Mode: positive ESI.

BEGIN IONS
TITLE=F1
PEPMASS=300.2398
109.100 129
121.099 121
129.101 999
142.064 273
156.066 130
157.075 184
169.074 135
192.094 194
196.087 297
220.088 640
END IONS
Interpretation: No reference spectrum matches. No confident formula. By mass alone: 142.064 C10H8N+. Observed at 7.4 min.

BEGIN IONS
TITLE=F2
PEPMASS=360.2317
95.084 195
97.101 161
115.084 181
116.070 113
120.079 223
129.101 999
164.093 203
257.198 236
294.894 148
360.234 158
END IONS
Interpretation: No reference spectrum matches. No confident formula. By mass alone: 116.070 C5H10NO2+, 115.084 C5H11N2O+, 97.101 C7H13+. Observed at 6.7 min.

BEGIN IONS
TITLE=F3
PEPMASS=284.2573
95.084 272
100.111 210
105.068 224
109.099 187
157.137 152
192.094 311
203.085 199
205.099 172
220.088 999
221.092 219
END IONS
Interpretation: The ion is C17H34NO2+. This scan alone may not settle the call. Some main peaks are unassigned, so the spectrum may be mixed. Observed at 7.6 min.

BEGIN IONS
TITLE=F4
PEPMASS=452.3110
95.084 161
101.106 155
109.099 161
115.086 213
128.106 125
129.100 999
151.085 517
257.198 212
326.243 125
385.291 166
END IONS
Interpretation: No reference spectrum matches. Formula candidates: C24H42N3O5+ (92% of fragment height). By mass alone: 115.086 C5H11N2O+, 101.106 C5H13N2+. Observed at 7.1 min.

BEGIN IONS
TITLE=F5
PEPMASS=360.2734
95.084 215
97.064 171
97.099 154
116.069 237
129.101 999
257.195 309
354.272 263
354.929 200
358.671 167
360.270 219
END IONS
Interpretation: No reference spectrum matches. No confident formula. By mass alone: 116.069 C5H10NO2+, 97.099 C7H13+. Observed at 7.0 min.

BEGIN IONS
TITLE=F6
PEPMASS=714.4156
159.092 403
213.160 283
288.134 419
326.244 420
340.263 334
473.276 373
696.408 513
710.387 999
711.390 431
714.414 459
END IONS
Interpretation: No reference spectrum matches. No confident formula. Observed at 7.5 min.

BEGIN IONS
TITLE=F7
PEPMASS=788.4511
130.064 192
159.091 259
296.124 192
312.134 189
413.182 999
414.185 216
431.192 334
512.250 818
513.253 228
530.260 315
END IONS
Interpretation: C39H62N7O10+; most likely C39H61N7O10 as [M+H]+. No structure assigned. Estimated probability 0.77. Observed at 7.8 min.
Peaks:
159.091: C10H11N2+
130.064: C9H8N+

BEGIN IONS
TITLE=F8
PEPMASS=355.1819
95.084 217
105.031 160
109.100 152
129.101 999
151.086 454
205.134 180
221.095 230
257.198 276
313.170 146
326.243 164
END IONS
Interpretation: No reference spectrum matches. Formula candidates: C21H27N2OS+ (83% of fragment height). Mass differences fit C2H2O to 313.170. Observed at 7.3 min.

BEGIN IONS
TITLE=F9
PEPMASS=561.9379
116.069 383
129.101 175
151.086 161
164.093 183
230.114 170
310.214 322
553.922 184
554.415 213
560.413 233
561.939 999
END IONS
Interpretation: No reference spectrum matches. No confident formula. By mass alone: 116.069 C5H10NO2+. Observed at 6.8 min.

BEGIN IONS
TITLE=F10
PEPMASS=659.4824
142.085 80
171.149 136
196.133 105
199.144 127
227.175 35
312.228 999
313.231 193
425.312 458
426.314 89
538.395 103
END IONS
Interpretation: Tentatively Rhabdopeptide L, CNC(C(=O)NC(C(=O)NC(C(=O)N(C)C(C(=O)N(C)C(C(=O)NCCc1ccccc1)C(C)C)C(C)C)C(C)C)C(C)C)C(C)C or a related isomer (C36H62N6O5, [M+H]+). Likely class: Carboxylic acids and derivatives. Estimated probability 0.52. Observed at 7.8 min.
Chance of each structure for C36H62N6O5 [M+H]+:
CC(C)C(N)C(=O)NC(C(=O)N(C)C(C(=O)N(C)C(C(=O)N(C)C(C(=O)NCCc1ccccc1)C(C)C)C(C)C)C(C)C)C(C)C (in silico) (0.08)
Rhabdopeptide L, CNC(C(=O)NC(C(=O)NC(C(=O)N(C)C(C(=O)N(C)C(C(=O)NCCc1ccccc1)C(C)C)C(C)C)C(C)C)C(C)C)C(C)C (0.05)
none of these (0.87)
Peaks:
196.133: C11H18NO2+
171.149: C9H19N2O+
142.085: C7H12NO2+

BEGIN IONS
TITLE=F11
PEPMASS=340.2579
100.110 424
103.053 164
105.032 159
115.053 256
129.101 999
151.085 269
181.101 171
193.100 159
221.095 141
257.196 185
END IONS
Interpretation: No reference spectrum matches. Formula candidates: C18H34N3O3+ (79% of fragment height). By mass alone: 100.110 C6H14N+. Observed at 7.6 min.

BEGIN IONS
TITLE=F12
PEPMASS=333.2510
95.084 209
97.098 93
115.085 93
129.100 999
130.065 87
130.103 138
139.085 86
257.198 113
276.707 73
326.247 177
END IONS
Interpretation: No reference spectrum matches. Formula candidates: C20H33N2O2+ (56% of fragment height). By mass alone: 115.085 C5H11N2O+. Observed at 7.6 min.

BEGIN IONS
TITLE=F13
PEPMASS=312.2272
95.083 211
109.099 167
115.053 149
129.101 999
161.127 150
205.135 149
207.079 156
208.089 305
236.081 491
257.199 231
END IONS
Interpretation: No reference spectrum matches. No confident formula. Observed at 7.8 min.

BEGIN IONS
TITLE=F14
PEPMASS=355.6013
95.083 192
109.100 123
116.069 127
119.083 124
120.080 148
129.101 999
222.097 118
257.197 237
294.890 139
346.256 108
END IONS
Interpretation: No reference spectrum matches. No confident formula. By mass alone: 116.069 C5H10NO2+. Observed at 6.9 min.

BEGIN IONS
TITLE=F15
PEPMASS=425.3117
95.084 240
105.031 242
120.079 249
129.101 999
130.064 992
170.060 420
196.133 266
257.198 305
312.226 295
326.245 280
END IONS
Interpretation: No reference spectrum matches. Formula candidates: C27H41N2O2+ (88% of fragment height). Observed at 7.8 min.

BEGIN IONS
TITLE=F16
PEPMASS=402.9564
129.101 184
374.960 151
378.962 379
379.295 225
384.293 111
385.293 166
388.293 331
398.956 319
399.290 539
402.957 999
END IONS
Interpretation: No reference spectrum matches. No confident formula. Mass differences fit CO to 374.960. Observed at 7.1 min.

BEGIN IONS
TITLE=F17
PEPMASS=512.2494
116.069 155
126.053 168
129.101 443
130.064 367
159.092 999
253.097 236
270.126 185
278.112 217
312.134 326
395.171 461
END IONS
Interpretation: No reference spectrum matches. No confident formula. By mass alone: 116.069 C5H10NO2+. Observed at 7.5 min.

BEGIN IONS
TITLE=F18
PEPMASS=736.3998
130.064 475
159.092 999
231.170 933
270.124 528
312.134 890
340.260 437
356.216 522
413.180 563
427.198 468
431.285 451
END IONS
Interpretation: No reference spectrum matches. Formula candidates: C35H63NO13P+ (100% of fragment height). Observed at 7.5 min.

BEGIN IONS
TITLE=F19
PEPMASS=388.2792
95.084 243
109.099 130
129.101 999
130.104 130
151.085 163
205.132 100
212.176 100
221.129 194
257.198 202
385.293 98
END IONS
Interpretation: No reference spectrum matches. Formula candidates: C19H38N3O5+ (81% of fragment height). Observed at 7.1 min.

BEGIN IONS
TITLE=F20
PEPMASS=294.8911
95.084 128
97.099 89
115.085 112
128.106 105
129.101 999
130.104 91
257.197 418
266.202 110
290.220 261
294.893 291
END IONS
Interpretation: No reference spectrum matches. No confident formula. Observed at 6.7 min.

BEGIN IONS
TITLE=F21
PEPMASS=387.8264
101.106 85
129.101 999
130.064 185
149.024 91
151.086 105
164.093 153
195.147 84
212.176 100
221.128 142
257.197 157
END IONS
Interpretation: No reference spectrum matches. No confident formula. By mass alone: 101.106 C5H13N2+. Observed at 7.4 min.

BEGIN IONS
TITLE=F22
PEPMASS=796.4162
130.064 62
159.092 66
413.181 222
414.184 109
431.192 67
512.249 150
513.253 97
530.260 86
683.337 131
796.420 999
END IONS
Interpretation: C38H59N7NaO10+; most likely C38H59N7O10 as [M+Na]+. No structure assigned. This ion alone may not settle the call. Estimated probability 0.73. Observed at 7.2 min.
Peaks:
796.420: C38H59N7NaO10+ precursor
159.092: C10H11N2+
130.064: C9H8N+

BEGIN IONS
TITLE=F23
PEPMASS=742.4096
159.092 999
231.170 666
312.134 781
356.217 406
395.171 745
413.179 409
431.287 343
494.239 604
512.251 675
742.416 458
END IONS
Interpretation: C37H56N7O9+; most likely C37H55N7O9 as [M+H]+. No structure assigned. Likely class: Peptidomimetics. Estimated probability 0.90. Observed at 7.6 min.
Peaks:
159.092: C10H11N2+

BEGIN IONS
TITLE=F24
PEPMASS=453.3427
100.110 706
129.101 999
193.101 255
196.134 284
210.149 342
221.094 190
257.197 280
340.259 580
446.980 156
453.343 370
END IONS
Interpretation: Ion formula probably C24H45N4O4+. The call may need more than this one scan. Estimated probability 0.66. Observed at 7.6 min.
Chance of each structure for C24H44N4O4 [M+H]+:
O=C1CCCCC(=O)NCCCCCCNC(=O)CCCCC(=O)NCCCCCCN1 (0.24)
none of these (0.76)
Peaks:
453.343: C24H45N4O4+ precursor
257.197: C12H25N4O2+ (loss of C12H20O2)
221.094: C16H13O+
210.149: C12H20NO2+
196.134: C11H18NO2+
193.101: C15H13+
100.110: C6H14N+

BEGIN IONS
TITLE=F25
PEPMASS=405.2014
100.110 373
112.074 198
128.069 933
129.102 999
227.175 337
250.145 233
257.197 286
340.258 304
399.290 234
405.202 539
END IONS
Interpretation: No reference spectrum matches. Formula candidates: C21H29N2O6+ (68% of fragment height). By mass alone: 100.110 C6H14N+. Observed at 7.7 min.

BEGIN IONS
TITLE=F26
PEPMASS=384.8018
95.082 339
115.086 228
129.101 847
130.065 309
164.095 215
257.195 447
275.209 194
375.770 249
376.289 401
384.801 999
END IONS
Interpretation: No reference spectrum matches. No confident formula. By mass alone: 115.086 C5H11N2O+. Observed at 7.6 min.

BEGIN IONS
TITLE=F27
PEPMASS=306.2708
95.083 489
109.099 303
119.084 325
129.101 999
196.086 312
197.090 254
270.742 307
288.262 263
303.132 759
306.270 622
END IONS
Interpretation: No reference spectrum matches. No confident formula. Observed at 7.5 min.

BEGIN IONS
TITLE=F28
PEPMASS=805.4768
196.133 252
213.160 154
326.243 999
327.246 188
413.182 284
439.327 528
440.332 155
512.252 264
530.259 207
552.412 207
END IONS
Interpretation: Ion formula probably C39H65N8O10+. This ion alone may not settle the call. Estimated probability 0.54. Observed at 7.9 min.
Peaks:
530.259: C26H36N5O7+
196.133: C11H18NO2+

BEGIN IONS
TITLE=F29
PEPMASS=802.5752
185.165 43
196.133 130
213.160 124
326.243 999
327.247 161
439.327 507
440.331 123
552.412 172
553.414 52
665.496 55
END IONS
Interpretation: Ion formula probably C43H76N7O7+. Likely class: Carboxylic acids and derivatives. Estimated probability 0.70. Observed at 7.6 min.
Peaks:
196.133: C11H18NO2+
185.165: C10H21N2O+

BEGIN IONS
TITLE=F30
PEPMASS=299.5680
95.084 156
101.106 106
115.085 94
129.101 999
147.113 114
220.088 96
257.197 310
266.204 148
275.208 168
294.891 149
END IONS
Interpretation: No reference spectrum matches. No confident formula. Observed at 6.9 min.

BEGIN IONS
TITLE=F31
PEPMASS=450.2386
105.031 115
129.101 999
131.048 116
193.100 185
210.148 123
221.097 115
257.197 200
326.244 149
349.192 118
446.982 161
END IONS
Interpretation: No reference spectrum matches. No confident formula. Observed at 7.7 min.

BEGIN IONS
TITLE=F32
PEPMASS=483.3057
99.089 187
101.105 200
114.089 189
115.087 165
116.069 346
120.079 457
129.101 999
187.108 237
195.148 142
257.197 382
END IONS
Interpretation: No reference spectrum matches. No confident formula. By mass alone: 116.069 C5H10NO2+, 115.087 C5H11N2O+, 101.105 C5H13N2+, 99.089 C5H11N2+. Observed at 7.0 min.

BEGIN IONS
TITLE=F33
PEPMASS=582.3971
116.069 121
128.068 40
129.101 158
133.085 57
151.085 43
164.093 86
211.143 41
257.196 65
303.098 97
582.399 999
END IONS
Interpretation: C31H53N5NaO4+; most likely C31H53N5O4 as [M+Na]+. No structure assigned. Likely class: Carboxylic acids and derivatives. This ion alone may not settle the call. Estimated probability 0.88. Observed at 7.4 min.
Peaks:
582.399: C31H53N5NaO4+ precursor
151.085: C8H11N2O+
116.069: C5H10NO2+

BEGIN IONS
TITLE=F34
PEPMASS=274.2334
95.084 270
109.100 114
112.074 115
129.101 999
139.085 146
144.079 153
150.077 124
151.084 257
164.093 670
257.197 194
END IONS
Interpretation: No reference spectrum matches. No confident formula. Observed at 6.8 min.

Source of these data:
Species: Xenorhabdus
MS platform: impact
Preparation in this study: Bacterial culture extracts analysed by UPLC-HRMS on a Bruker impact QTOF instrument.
Title: Xenorhabdus Photorhabdus GoetheUni
MassIVE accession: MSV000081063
